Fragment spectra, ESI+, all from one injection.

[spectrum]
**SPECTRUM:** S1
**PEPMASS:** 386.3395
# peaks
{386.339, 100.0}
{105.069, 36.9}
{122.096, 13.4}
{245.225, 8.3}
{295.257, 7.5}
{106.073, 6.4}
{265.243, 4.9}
Tentatively the lipid FA 18:1 amide of phenethylamine (C26H43NO, [M+H]+). Confidence 0.64. RT 676 s.
Fragment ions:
105.069 C8H9+
122.096 C8H12N+
245.225 C18H29+
386.339 precursor

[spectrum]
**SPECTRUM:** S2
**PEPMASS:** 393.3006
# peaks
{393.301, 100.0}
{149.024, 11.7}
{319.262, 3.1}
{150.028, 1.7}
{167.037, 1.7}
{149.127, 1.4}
Best ion formula, uncertain: C24H41O4+. Confidence 0.90. RT 699 s.
Ranked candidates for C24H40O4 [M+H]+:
10% CC1CCC(C(C)C)C(OC(=O)C=CC(=O)OC2CC(C)CCC2C(C)C)C1
3% 12,12-diethoxydodec-1-enoxymethoxymethylbenzene, CCOC(CCCCCCCCCC=COCOCc1ccccc1)OCC
87% none of these
Fragment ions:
149.024 C8H5O3+
319.262 C21H35O2+ (loss of C3H6O2)
393.301 precursor

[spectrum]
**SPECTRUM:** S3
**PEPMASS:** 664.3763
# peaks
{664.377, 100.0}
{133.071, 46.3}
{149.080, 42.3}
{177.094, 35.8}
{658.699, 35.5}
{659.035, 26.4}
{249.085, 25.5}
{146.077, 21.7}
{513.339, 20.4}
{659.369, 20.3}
No formula scored well. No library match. RT 739 s.

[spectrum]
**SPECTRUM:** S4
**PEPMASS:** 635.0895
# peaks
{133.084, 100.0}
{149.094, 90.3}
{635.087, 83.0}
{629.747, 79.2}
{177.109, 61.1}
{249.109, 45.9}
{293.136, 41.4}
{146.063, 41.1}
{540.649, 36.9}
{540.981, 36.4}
No formula scored well. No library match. RT 741 s.

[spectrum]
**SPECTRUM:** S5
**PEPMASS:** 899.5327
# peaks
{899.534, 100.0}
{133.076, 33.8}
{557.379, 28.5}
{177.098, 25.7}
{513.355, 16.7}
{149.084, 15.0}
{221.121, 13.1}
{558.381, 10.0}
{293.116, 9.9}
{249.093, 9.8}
No formula scored well. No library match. RT 746 s.

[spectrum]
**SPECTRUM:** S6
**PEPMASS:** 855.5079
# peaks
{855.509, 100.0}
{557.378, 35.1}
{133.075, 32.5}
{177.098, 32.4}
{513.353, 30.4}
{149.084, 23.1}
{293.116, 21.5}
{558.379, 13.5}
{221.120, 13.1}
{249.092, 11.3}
Fragments with one fitting formula: 133.075 C8H9N2+. No formula scored well. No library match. RT 746 s.

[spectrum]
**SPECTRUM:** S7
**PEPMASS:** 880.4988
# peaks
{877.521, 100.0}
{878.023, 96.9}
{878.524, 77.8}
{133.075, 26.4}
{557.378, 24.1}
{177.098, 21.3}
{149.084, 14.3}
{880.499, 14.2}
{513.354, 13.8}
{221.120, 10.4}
Fragments with one fitting formula: 133.075 C8H9N2+. No formula scored well. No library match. RT 746 s.

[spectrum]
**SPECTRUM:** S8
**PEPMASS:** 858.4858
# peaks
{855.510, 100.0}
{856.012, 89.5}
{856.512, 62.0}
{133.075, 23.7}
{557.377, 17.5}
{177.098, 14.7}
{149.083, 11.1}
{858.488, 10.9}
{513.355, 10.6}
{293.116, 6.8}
Fragments with one fitting formula: 133.075 C8H9N2+. No formula scored well. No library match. RT 747 s.

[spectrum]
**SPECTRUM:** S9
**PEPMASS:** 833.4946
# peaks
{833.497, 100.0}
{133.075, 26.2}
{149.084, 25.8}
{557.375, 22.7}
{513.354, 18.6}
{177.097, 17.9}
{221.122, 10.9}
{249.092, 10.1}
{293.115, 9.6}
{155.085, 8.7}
Fragments with one fitting formula: 155.085 C12H11+, 133.075 C8H9N2+. No formula scored well. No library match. RT 747 s.

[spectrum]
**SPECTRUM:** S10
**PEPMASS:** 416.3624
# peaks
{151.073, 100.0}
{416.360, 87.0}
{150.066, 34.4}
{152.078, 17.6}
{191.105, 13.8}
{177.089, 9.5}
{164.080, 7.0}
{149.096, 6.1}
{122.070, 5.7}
Fragments with one fitting formula: 149.096 C10H13O+. Ranked ion formulas (unconfirmed): C26H46N3O+ 0.38. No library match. RT 795 s.

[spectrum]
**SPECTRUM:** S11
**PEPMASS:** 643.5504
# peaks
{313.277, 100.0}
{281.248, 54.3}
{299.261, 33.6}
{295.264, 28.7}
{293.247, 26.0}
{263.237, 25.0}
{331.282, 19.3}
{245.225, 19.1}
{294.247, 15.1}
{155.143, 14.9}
Best ion formula, uncertain: C38H75O7+. RT 814 s.

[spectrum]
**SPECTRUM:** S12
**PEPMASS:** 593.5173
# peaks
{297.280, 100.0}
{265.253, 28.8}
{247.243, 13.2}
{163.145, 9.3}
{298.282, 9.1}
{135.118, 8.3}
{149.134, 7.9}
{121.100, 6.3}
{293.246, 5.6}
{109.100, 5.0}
Fragments with one fitting formula: 121.100 C9H13+, 109.100 C8H13+. No formula scored well. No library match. RT 815 s.

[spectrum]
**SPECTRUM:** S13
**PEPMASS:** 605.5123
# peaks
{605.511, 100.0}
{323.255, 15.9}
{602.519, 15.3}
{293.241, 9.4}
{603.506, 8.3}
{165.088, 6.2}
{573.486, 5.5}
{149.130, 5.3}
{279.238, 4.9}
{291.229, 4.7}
Best ion formula, uncertain: C36H70NaO5+. This ion alone may not settle the call. RT 819 s.

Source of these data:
Source: Homo sapiens
Instrument: maXis
Study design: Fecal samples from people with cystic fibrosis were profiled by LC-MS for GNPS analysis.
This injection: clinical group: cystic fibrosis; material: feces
Dataset: CF Fecal study
Repository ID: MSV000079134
